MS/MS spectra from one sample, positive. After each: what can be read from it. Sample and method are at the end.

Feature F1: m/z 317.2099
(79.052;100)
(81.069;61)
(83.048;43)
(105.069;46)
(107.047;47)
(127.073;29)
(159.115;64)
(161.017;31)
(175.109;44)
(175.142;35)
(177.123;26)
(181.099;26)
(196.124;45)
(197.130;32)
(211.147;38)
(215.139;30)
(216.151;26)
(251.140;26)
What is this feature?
The ion is C20H29O3+. Much of the strong signal is not assigned to this ion. Retention 11.0 min.

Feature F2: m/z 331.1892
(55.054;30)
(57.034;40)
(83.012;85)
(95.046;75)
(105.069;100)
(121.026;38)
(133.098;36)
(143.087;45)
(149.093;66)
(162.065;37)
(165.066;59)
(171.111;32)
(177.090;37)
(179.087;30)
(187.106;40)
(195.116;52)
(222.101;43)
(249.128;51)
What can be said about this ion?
C20H27O4+; most likely C20H26O4 as [M+H]+. No structure assigned. Much of the strong signal is not assigned to this ion. Retention 10.9 min.

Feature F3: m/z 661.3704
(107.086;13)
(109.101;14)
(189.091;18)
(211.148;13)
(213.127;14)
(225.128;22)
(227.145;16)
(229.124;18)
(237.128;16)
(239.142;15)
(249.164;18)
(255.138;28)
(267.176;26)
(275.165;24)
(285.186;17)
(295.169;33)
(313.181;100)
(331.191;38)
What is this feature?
Best ion formula, uncertain: C40H53O8+. This scan alone may not settle the call. (p = 0.82). Retention 10.8 min.
Peaks:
331.191 C20H27O4+
313.181 C20H25O3+
295.169 C20H23O2+
285.186 C19H25O2+
275.165 C17H23O3+
255.138 C17H19O2+
249.164 C19H21+
237.128 C17H17O+
225.128 C16H17O+
213.127 C15H17O+
211.148 C16H19+
189.091 C12H13O2+
109.101 C8H13+
107.086 C8H11+

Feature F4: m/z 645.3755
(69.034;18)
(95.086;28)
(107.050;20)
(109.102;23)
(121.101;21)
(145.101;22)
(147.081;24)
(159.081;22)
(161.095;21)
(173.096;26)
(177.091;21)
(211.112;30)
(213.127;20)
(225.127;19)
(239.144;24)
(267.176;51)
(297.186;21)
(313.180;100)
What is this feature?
Low-mass fragments fit 145.101 C11H13+, 121.101 C9H13+, 109.102 C8H13+, 107.050 C7H7O+, 95.086 C7H11+, 69.034 C4H5O+. Retention 11.3 min.

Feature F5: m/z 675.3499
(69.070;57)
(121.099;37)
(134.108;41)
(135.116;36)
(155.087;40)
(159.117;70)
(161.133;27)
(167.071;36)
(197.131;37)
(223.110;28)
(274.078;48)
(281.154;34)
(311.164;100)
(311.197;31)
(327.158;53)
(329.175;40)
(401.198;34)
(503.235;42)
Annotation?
Low-mass fragments fit 167.071 C9H11O3+, 161.133 C12H17+, 159.117 C12H15+, 69.070 C5H9+. Retention 10.7 min.

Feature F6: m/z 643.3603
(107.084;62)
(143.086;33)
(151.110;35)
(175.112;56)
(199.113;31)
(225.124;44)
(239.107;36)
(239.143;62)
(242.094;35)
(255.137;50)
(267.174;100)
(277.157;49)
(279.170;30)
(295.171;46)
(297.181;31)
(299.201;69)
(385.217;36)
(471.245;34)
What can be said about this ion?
Best ion formula, uncertain: C40H51O7+. Another ion of the same compound would help confirm this. Retention 10.8 min.

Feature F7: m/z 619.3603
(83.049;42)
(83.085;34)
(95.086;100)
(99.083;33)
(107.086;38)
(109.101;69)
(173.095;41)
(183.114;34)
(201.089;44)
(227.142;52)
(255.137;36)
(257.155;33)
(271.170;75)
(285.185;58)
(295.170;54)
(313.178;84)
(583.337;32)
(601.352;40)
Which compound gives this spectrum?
Best ion formula, uncertain: C38H51O7+. (p = 0.55). Retention 11.1 min.
Peaks:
601.352 C38H49O6+ loss of H2O
295.170 C20H23O2+
285.185 C19H25O2+
271.170 C18H23O2+
255.137 C17H19O2+
227.142 C16H19O+
109.101 C8H13+
107.086 C8H11+
95.086 C7H11+
83.085 C6H11+
83.049 C5H7O+

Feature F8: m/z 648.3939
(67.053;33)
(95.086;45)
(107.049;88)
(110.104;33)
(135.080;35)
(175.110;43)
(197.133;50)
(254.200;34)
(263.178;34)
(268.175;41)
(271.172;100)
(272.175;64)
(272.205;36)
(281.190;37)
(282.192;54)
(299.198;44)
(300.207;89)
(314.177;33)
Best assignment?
Low-mass fragments fit 135.080 C9H11O+, 95.086 C7H11+. Retention 11.1 min.

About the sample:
Organism or sample type: Sandwithia guyanensis
Mass spectrometer: 6520 Quadrupole Time-of-Flight LC/MS
Preparation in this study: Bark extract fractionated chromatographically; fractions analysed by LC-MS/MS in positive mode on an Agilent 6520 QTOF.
Study design: Untargeted LC-MS/MS profiling of a Sandwithia guyanensis bark extract and its chromatographic fractions. The runs are fractions of one extract, so no group comparison is designed.
Material: bark
Fraction: F13
Study: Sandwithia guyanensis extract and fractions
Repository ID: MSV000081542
